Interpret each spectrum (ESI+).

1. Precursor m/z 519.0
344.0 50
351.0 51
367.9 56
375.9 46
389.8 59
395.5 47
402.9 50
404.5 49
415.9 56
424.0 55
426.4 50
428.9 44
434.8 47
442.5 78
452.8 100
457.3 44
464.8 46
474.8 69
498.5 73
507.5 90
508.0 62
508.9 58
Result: Likely inorganic or metal-containing ion. Confidence 0.65. Elutes at 1.4 min.

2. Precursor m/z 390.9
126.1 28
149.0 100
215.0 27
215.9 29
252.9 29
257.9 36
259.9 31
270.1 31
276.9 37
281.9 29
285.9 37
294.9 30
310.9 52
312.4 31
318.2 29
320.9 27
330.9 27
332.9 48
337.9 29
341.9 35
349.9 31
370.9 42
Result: Likely inorganic or metal-containing ion. Confidence 0.65. Elutes at 1.5 min.

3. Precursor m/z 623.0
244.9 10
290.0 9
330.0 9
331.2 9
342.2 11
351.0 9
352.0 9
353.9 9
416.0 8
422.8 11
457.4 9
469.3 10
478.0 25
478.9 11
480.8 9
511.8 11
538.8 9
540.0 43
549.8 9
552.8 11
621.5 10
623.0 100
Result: Likely inorganic or metal-containing ion. Confidence 0.65. Elutes at 1.7 min.

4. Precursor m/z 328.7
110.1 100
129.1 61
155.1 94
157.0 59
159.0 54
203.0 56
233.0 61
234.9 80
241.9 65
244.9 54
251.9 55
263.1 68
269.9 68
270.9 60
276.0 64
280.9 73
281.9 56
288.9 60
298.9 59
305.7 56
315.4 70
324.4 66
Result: Likely inorganic or metal-containing ion. Confidence 0.65. Elutes at 2.0 min.

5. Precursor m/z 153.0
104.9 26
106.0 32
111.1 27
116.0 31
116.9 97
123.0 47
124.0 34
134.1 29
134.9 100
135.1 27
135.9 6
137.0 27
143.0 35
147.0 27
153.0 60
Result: Ion formula probably C3H6BrO2+. A better scan would help confirm this. Elutes at 2.3 min.

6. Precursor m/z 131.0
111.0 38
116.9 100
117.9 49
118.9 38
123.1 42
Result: Likely inorganic or metal-containing ion. Confidence 0.65. Elutes at 2.3 min.

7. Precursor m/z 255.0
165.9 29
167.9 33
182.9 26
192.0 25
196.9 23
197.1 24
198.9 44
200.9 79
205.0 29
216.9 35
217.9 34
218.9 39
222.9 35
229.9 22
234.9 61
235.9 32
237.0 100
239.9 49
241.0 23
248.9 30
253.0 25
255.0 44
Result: Likely inorganic or metal-containing ion. Confidence 0.65. Elutes at 2.4 min.

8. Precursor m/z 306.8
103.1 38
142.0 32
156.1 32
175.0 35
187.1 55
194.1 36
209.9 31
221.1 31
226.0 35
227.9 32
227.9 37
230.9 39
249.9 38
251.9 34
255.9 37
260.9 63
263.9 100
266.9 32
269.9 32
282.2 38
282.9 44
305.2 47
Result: Likely inorganic or metal-containing ion. Confidence 0.65. Elutes at 2.6 min.

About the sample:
Species: Homo sapiens
Mass spectrometer: maXis
Preparation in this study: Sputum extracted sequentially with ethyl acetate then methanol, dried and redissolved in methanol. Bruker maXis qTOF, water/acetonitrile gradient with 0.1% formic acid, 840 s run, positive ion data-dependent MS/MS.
This injection: material: sputum; clinical group: cystic fibrosis; extract: ethyl acetate then methanol; method: Bruker maXis qTOF, positive mode, LC-MS/MS
Study: CF Sputum Samples Exacerbation Longitudinal
Repository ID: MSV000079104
